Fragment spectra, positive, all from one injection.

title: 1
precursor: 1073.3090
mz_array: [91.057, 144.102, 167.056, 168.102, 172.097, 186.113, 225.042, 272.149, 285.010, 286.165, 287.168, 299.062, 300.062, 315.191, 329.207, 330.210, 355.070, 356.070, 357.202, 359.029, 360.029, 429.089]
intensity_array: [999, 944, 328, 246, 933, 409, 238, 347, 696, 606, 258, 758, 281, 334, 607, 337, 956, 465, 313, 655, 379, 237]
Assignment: Reads as siloxane background ion. A better scan would help confirm this. RT = 11.6 min

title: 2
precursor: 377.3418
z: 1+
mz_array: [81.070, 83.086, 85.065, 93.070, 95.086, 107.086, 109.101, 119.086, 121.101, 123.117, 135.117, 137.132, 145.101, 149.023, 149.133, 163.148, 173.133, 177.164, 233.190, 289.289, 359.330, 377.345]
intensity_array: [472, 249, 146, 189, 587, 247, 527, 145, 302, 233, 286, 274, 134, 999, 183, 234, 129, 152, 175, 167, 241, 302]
label: ["C6H9+", "C6H11+", "C5H9O+", "C7H9+", "C7H11+", "C8H11+", "C8H13+", "C9H11+", null, "C9H15+", "C10H15+", "C10H17+", "C11H13+", null, "C11H17+", "C12H19+", "C13H17+", "C13H21+", "C16H25O+ loss of C9H20O", "C21H37+ loss of C4H8O2", "C25H43O+ loss of H2O", "precursor"]
Assignment: The ion is C25H45O2+. RT = 11.6 min

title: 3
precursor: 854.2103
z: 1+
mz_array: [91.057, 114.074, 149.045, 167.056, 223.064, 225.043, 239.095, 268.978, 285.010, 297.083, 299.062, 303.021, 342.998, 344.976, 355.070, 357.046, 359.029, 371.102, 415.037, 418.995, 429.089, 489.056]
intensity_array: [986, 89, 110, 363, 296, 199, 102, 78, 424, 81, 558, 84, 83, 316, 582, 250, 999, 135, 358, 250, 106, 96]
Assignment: Reads as siloxane background ion. RT = 11.6 min

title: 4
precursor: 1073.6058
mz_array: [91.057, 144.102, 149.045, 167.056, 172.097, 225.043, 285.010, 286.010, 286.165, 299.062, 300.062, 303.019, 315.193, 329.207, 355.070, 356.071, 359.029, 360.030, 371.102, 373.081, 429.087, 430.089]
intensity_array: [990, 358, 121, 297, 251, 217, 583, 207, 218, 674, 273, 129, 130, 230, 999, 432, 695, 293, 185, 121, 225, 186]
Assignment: Reads as siloxane background ion. RT = 11.6 min

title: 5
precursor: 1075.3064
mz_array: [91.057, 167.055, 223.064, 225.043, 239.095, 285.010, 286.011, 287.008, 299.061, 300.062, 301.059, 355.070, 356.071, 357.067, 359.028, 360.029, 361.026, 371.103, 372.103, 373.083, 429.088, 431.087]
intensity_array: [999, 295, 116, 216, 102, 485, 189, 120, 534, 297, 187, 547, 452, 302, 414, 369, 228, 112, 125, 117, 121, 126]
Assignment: Reads as siloxane background ion. RT = 11.6 min

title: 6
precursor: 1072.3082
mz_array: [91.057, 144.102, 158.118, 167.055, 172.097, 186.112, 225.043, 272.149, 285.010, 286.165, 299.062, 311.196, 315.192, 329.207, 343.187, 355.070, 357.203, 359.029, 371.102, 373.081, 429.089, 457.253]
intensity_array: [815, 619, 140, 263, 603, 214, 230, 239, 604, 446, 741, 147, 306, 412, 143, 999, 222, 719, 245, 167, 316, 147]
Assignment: Reads as siloxane background ion. RT = 11.6 min

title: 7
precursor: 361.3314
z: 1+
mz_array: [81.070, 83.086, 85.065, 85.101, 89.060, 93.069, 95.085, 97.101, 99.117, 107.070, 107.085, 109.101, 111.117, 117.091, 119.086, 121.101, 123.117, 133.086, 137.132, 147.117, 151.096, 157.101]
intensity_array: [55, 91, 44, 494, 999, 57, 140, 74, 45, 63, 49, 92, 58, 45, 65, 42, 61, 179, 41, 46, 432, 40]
label: ["C6H9+", "C6H11+", "C5H9O+", "C6H13+", null, "C7H9+", "C7H11+", "C7H13+", "C7H15+", "C4H11O3+", "C8H11+", "C8H13+", "C8H15+", "C6H13O2+", "C9H11+", null, "C9H15+", null, "C10H17+", "C11H15+", "C6H15O4+", null]
Assignment: [M+H]+ of C21H44O4; probably 2-[2-(2-pentadecoxyethoxy)ethoxy]ethanol, CCCCCCCCCCCCCCCOCCOCCOCCO or a near isomer. RT = 11.6 min.
Structure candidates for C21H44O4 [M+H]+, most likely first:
2-[2-(2-pentadecoxyethoxy)ethoxy]ethanol, CCCCCCCCCCCCCCCOCCOCCOCCO (71%)
something else (29%)

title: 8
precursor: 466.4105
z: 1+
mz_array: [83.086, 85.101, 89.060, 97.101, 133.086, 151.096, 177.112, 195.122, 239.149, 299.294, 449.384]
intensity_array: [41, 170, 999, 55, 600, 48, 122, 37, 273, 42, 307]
label: ["C6H11+", "C6H13+", null, "C7H13+", null, "C6H15O4+", null, null, "C10H23O6+", null, "C25H53O6+ loss of NH3"]
Assignment: [M+NH4]+ of C25H52O6; a weak lead is CCCCCCCCCCCCCCCOCCOCCOCCOCCOCCO or something close to it. Likely class: Organooxygen compounds. RT = 11.6 min.
Structure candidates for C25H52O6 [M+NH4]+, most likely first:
CCCCCCCCCCCCCCCOCCOCCOCCOCCOCCO (53%)
something else (47%)

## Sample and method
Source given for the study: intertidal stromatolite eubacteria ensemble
MS platform: Q Exactive
Preparation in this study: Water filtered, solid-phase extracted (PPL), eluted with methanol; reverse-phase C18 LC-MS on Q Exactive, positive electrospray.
Material: pool water (dissolved organic matter)
Site: S8
Setting: stromatolite barrage pool
Method: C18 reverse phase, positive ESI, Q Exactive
Extract: methanol (100%)
Title: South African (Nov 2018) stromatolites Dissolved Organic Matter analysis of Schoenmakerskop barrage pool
